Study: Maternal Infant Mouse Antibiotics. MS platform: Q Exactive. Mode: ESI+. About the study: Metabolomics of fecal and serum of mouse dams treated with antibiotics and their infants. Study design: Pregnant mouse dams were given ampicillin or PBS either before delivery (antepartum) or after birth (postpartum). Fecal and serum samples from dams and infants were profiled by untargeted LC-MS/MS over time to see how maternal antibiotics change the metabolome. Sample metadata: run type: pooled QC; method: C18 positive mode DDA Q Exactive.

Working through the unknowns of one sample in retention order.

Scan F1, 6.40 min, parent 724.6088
55.055 : 16 (C4H7+)
57.070 : 63 (C4H9+)
67.055 : 51 (C5H7+)
69.070 : 34 (C5H9+)
71.086 : 59 (C5H11+)
81.070 : 81 (C6H9+)
83.086 : 38 (C6H11+)
85.101 : 33 (C6H13+)
93.070 : 25 (C7H9+)
95.086 : 100 (C7H11+)
97.101 : 20 (C7H13+)
107.086 : 16 (C8H11+)
109.101 : 43 (C8H13+)
121.101 : 27 (C9H13+)
123.117 : 18 (C9H15+)
135.117 : 25 (C10H15+)
337.274 : 17 (C21H37O3+)
411.347 : 32 (C25H47O4+)
Identity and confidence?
Ion formula probably C43H82NO7+.

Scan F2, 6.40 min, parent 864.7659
55.055 : 22 (C4H7+)
57.070 : 44 (C4H9+)
67.055 : 55 (C5H7+)
69.070 : 42 (C5H9+)
71.086 : 44 (C5H11+)
79.055 : 16 (C6H7+)
81.070 : 82 (C6H9+)
83.086 : 44 (C6H11+)
85.101 : 21 (C6H13+)
93.070 : 19 (C7H9+)
95.086 : 100 (C7H11+)
97.101 : 26 (C7H13+)
107.086 : 16 (C8H11+)
109.101 : 58 (C8H13+)
121.101 : 32 (C9H13+)
123.117 : 14 (C9H15+)
135.117 : 30 (C10H15+)
184.074 : 30 (C9H12O4+•)
Identity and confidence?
Ion formula probably C53H102NO7+.

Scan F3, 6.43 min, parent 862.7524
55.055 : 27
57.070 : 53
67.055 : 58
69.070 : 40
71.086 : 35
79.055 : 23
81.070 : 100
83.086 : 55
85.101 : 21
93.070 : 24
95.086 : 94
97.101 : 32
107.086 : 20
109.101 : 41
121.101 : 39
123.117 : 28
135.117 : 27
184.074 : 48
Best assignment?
Small ions: 135.117 C10H15+, 123.117 C9H15+, 121.101 C9H13+, 109.101 C8H13+, 107.086 C8H11+, 97.101 C7H13+, 95.086 C7H11+, 93.070 C7H9+, 85.101 C6H13+, 83.086 C6H11+, 81.070 C6H9+, 79.055 C6H7+, 71.086 C5H11+, 69.070 C5H9+, 67.055 C5H7+, 57.070 C4H9+.

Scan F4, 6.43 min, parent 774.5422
55.055 : 11 (C4H7+)
57.070 : 10 (C4H9+)
67.055 : 28 (C5H7+)
79.055 : 17 (C6H7+)
81.070 : 31 (C6H9+)
86.097 : 10 (C5H12N+)
89.060 : 11
91.054 : 19 (C7H7+)
93.070 : 22 (C7H9+)
95.086 : 24 (C7H11+)
105.070 : 11 (C8H9+)
107.086 : 10 (C8H11+)
109.101 : 13 (C8H13+)
119.086 : 11 (C9H11+)
121.101 : 11 (C9H13+)
184.074 : 100 (C5H15NO4P+)
385.275 : 37 (C25H37O3+)
390.278 : 14 (C20H41NO4P+)
Annotation?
Ion formula probably C45H77NO7P+. Class: Glycerophospholipids. Confidence 0.80.

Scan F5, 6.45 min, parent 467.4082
55.055 : 14 (C4H7+)
57.070 : 93 (C4H9+)
67.055 : 24 (C5H7+)
69.070 : 13 (C5H9+)
71.086 : 80 (C5H11+)
81.070 : 59 (C6H9+)
83.086 : 25 (C6H11+)
85.101 : 56 (C6H13+)
89.060 : 99
95.086 : 100 (C7H11+)
96.089 : 11
97.101 : 17 (C7H13+)
109.102 : 34 (C8H13+)
133.086 : 55
155.143 : 13 (C10H19O+)
239.149 : 19
283.175 : 39
467.409 : 56 (C29H55O4+ (precursor))
Which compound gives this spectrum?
Ion formula probably C29H55O4+.

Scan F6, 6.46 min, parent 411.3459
57.070 : 96 (C4H9+)
58.074 : 9
67.055 : 26 (C5H7+)
69.070 : 14 (C5H9+)
71.086 : 90 (C5H11+)
81.070 : 67 (C6H9+)
82.073 : 11
83.086 : 23 (C6H11+)
85.101 : 56 (C6H13+)
89.060 : 11
95.086 : 100 (C7H11+)
97.101 : 16 (C7H13+)
109.101 : 41 (C8H13+)
123.117 : 8 (C9H15+)
155.143 : 20 (C10H19O+)
183.175 : 10 (C12H23O+)
274.025 : 8
411.348 : 57 (C25H47O4+ (precursor))
What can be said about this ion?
Ion formula probably C25H47O4+.

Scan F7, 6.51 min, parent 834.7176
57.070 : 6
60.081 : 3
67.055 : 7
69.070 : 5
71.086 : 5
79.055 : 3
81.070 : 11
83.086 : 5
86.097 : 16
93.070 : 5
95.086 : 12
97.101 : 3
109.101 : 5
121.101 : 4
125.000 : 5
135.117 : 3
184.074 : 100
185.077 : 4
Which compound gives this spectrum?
Small ions: 109.101 C8H13+, 95.086 C7H11+, 86.097 C5H12N+, 81.070 C6H9+, 71.086 C5H11+, 67.055 C5H7+.

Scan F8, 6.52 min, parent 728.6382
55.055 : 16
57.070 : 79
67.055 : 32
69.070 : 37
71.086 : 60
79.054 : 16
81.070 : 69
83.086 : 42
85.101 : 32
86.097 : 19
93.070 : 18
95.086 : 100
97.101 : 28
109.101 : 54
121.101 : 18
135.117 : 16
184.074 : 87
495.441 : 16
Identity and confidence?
Small ions: 135.117 C10H15+, 121.101 C9H13+, 109.101 C8H13+, 97.101 C7H13+, 95.086 C7H11+, 93.070 C7H9+, 86.097 C5H12N+, 85.101 C6H13+, 83.086 C6H11+, 81.070 C6H9+, 79.054 C6H7+, 71.086 C5H11+, 69.070 C5H9+, 67.055 C5H7+.

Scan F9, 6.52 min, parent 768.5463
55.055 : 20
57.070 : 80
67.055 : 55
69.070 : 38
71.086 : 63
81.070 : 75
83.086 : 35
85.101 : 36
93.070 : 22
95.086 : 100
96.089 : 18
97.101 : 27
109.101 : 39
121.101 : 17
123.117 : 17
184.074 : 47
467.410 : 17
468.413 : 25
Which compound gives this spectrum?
Small ions: 123.117 C9H15+, 121.101 C9H13+, 109.101 C8H13+, 97.101 C7H13+, 95.086 C7H11+, 93.070 C7H9+, 85.101 C6H13+, 83.086 C6H11+, 81.070 C6H9+, 71.086 C5H11+, 69.070 C5H9+, 67.055 C5H7+.

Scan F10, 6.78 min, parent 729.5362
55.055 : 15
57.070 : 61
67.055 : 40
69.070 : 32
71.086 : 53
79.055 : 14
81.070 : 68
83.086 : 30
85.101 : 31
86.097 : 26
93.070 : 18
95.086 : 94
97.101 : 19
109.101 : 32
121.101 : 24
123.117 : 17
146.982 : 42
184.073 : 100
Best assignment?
Small ions: 123.117 C9H15+, 121.101 C9H13+, 109.101 C8H13+, 97.101 C7H13+, 95.086 C7H11+, 93.070 C7H9+, 86.097 C5H12N+, 85.101 C6H13+, 83.086 C6H11+, 81.070 C6H9+, 79.055 C6H7+, 71.086 C5H11+, 69.070 C5H9+, 67.055 C5H7+.

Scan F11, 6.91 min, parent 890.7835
55.055 : 27 (C4H7+)
57.070 : 38 (C4H9+)
67.055 : 62 (C5H7+)
69.070 : 54 (C5H9+)
71.086 : 32 (C5H11+)
79.054 : 23 (C6H7+)
81.070 : 100 (C6H9+)
83.086 : 39 (C6H11+)
85.101 : 19 (C6H13+)
93.070 : 33 (C7H9+)
95.086 : 93 (C7H11+)
97.101 : 22 (C7H13+)
105.070 : 19 (C8H9+)
107.086 : 21 (C8H11+)
109.101 : 53 (C8H13+)
121.101 : 39 (C9H13+)
123.117 : 27 (C9H15+)
135.117 : 30 (C10H15+)
Annotation?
C55H104NO7+; most likely C55H100O7 as [M+NH4]+. No structure assigned. Class: Glycerolipids. Confidence 0.94.

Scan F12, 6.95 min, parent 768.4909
57.070 : 75 (C4H9+)
67.055 : 45 (C5H7+)
69.070 : 32 (C5H9+)
71.086 : 61 (C5H11+)
81.070 : 76 (C6H9+)
83.086 : 39 (C6H11+)
85.101 : 33 (C6H13+)
93.070 : 38 (C7H9+)
95.086 : 92 (C7H11+)
97.101 : 30 (C7H13+)
109.101 : 40 (C8H13+)
111.081 : 41 (C7H11O+)
121.101 : 48 (C9H13+)
143.070 : 33 (C7H11O3+)
167.107 : 100 (C10H15O2+)
181.122 : 28 (C11H17O2+)
184.074 : 23 (C9H12O4+•)
185.117 : 53 (C10H17O3+)
What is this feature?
[M+NH4]+ of C41H66O12, probably Monactin, CCC1CC2CCC(O2)C(C)C(=O)OC(C)CC2CCC(O2)C(C)C(=O)OC(C)CC2CCC(O2)C(C)C(=O)OC(C)CC2CCC(O2)C(C)C(=O)O1. Confidence 0.80.
Chance of each structure for C41H66O12 [M+NH4]+: Monactin, CCC1CC2CCC(O2)C(C)C(=O)OC(C)CC2CCC(O2)C(C)C(=O)OC(C)CC2CCC(O2)C(C)C(=O)OC(C)CC2CCC(O2)C(C)C(=O)O1: 0.80 | CC1CC2CCC(O2)C(C)C(=O)OC(C)CC2CCC(O2)C(C)C(=O)OC(C)CC2CCC(O2)C(C)C(=O)OC(C)CC2CCC(O2)C(C)C(=O)CO1: 0.03 | something else: 0.17

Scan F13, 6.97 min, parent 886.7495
55.055 : 25 (C4H7+)
57.070 : 31 (C4H9+)
67.055 : 49 (C5H7+)
69.070 : 48 (C5H9+)
71.086 : 30 (C5H11+)
79.055 : 24 (C6H7+)
81.070 : 100 (C6H9+)
83.086 : 39 (C6H11+)
91.054 : 18 (C7H7+)
93.070 : 36 (C7H9+)
95.086 : 91 (C7H11+)
105.070 : 19 (C8H9+)
107.086 : 24 (C8H11+)
109.101 : 44 (C8H13+)
121.101 : 27 (C9H13+)
123.117 : 21 (C9H15+)
133.101 : 23 (C10H13+)
135.117 : 17 (C10H15+)
What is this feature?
C55H100NO7+; most likely C55H96O7 as [M+NH4]+. No structure assigned. Class: Glycerolipids. Confidence 0.93.

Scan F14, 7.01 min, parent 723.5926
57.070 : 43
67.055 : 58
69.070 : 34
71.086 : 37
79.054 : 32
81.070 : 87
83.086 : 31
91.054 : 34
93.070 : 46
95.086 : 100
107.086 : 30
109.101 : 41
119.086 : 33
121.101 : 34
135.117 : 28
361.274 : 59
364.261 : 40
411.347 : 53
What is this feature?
Formula candidates: C47H79O5+ 0.80. If right, neutral C47H78O5, [M+H]+. Under C47H79O5+: fragment formulas: 411.347 C25H47O4+, 361.274 C23H37O3+, 135.117 C10H15+, 121.101 C9H13+, 119.086 C9H11+, 109.101 C8H13+, 107.086 C8H11+, 95.086 C7H11+, 93.070 C7H9+, 91.054 C7H7+, 83.086 C6H11+, 81.070 C6H9+, 79.054 C6H7+, 71.086 C5H11+, 69.070 C5H9+, 67.055 C5H7+, 57.070 C4H9+.

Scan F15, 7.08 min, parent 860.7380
55.055 : 18 (C4H7+)
57.070 : 55 (C4H9+)
67.055 : 65 (C5H7+)
69.070 : 33 (C5H9+)
71.086 : 31 (C5H11+)
79.055 : 25 (C6H7+)
81.070 : 93 (C6H9+)
83.086 : 31 (C6H11+)
85.101 : 18 (C6H13+)
93.070 : 32 (C7H9+)
95.086 : 100 (C7H11+)
97.101 : 24 (C7H13+)
105.070 : 19 (C8H9+)
107.086 : 25 (C8H11+)
109.101 : 48 (C8H13+)
121.101 : 27 (C9H13+)
123.117 : 19 (C9H15+)
135.117 : 19 (C10H15+)
Which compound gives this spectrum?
Ion formula probably C53H98NO7+. Confidence 0.52.

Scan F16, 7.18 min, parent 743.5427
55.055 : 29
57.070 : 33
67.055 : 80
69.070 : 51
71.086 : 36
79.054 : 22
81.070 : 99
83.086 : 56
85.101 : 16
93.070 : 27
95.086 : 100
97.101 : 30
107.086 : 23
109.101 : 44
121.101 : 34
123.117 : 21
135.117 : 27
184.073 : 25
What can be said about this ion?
Probably PE 36:3, C41H76NO8P, as [M+H]+. What was isolated is the M+1 isotope of that ion. Confidence 0.90.

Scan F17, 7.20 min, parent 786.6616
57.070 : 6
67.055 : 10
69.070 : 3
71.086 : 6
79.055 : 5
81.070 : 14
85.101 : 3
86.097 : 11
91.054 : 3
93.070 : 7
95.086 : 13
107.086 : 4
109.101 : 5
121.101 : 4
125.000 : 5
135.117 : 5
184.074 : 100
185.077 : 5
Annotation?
Small ions: 95.086 C7H11+, 93.070 C7H9+, 86.097 C5H12N+, 81.070 C6H9+, 71.086 C5H11+, 67.055 C5H7+, 57.070 C4H9+.

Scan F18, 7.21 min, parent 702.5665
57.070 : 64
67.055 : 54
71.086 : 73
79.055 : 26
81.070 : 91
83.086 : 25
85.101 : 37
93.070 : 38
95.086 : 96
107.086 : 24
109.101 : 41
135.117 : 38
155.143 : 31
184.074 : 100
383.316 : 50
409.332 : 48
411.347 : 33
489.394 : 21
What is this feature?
Small ions: 155.143 C10H19O+, 135.117 C10H15+, 109.101 C8H13+, 107.086 C8H11+, 95.086 C7H11+, 93.070 C7H9+, 85.101 C6H13+, 83.086 C6H11+, 81.070 C6H9+, 79.055 C6H7+, 71.086 C5H11+, 67.055 C5H7+.

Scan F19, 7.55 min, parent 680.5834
57.070 : 60 (C4H9+)
67.055 : 47 (C5H7+)
69.070 : 30 (C5H9+)
71.050 : 46 (C4H7O+)
71.086 : 55 (C5H11+)
81.070 : 63 (C6H9+)
83.086 : 44 (C6H11+)
85.101 : 33 (C6H13+)
95.086 : 79 (C7H11+)
97.101 : 21 (C7H13+)
109.101 : 39 (C8H13+)
121.101 : 17 (C9H13+)
123.117 : 21 (C9H15+)
135.117 : 19 (C10H15+)
137.133 : 18 (C10H17+)
383.316 : 100 (C23H43O4+)
384.319 : 20
407.316 : 42 (C25H43O4+)
Which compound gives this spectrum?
C41H78NO6+; most likely C41H74O6 as [M+NH4]+. No structure assigned. Confidence 0.93.

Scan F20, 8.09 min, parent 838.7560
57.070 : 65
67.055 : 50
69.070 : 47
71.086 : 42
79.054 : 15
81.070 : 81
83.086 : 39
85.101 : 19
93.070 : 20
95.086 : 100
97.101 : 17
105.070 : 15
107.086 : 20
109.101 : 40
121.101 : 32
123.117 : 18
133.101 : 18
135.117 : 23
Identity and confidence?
Small ions: 135.117 C10H15+, 133.101 C10H13+, 123.117 C9H15+, 121.101 C9H13+, 109.101 C8H13+, 107.086 C8H11+, 105.070 C8H9+, 97.101 C7H13+, 95.086 C7H11+, 93.070 C7H9+, 85.101 C6H13+, 83.086 C6H11+, 81.070 C6H9+, 79.054 C6H7+, 71.086 C5H11+, 69.070 C5H9+, 67.055 C5H7+, 57.070 C4H9+.

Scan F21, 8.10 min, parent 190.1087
58.066 : 27 (C3H8N+)
60.081 : 18
67.029 : 22 (C3H3N2+)
73.029 : 17
80.050 : 53 (C5H6N+)
84.045 : 35
105.070 : 16
107.061 : 18 (C6H7N2+ (C3H5N3 lost))
108.056 : 24 (C5H6N3+ (C4H6N2 lost))
110.072 : 13 (C5H8N3+ (C4H4N2 lost))
124.087 : 15 (C6H10N3+ (C3H2N2 lost))
133.065 : 100
148.087 : 22 (C8H10N3+ (CH2N2 lost))
148.996 : 15
149.082 : 78 (C7H9N4+ (C2H3N lost))
150.090 : 17 (C7H10N4+•)
167.007 : 14
190.109 : 36 (C9H12N5+ (precursor))
What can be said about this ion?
Ion formula probably C9H12N5+. Confidence 0.76.

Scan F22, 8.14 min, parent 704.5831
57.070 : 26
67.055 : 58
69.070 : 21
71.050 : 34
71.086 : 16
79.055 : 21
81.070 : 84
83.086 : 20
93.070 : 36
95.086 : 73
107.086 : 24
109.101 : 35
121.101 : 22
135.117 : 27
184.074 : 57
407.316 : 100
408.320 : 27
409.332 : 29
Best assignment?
Formula candidates: C43H78NO6+ 0.88. If right, neutral C43H74O6, [M+NH4]+. Under C43H78NO6+: fragment formulas: 409.332 C25H45O4+, 407.316 C25H43O4+, 135.117 C10H15+, 121.101 C9H13+, 109.101 C8H13+, 107.086 C8H11+, 95.086 C7H11+, 93.070 C7H9+, 83.086 C6H11+, 81.070 C6H9+, 79.055 C6H7+, 71.086 C5H11+, 71.050 C4H7O+, 69.070 C5H9+, 67.055 C5H7+, 57.070 C4H9+. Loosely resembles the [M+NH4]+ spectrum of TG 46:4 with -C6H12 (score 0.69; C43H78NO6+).

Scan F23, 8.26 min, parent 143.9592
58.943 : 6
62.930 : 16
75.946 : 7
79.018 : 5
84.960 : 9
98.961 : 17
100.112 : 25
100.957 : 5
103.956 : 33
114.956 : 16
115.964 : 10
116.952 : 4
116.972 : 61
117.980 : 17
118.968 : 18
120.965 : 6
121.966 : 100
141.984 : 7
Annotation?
Reads as inorganic or metal-containing ion. Confidence 0.80.

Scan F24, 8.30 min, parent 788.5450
55.055 : 3
57.070 : 9 (C4H9+)
67.055 : 9 (C5H7+)
69.070 : 5 (C5H9+)
71.086 : 6 (C5H11+)
81.070 : 12 (C6H9+)
83.086 : 4 (C6H11+)
85.101 : 4 (C6H13+)
86.097 : 12 (C5H12N+)
93.070 : 2
95.086 : 13 (C7H11+)
97.101 : 3
109.101 : 6 (C8H13+)
121.101 : 3
123.117 : 3
125.000 : 5 (C2H6O4P+)
184.074 : 100 (C5H15NO4P+)
185.077 : 12
Identity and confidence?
Probably PS 36:2, C42H78NO10P, as [M+H]+. Confidence 0.84.
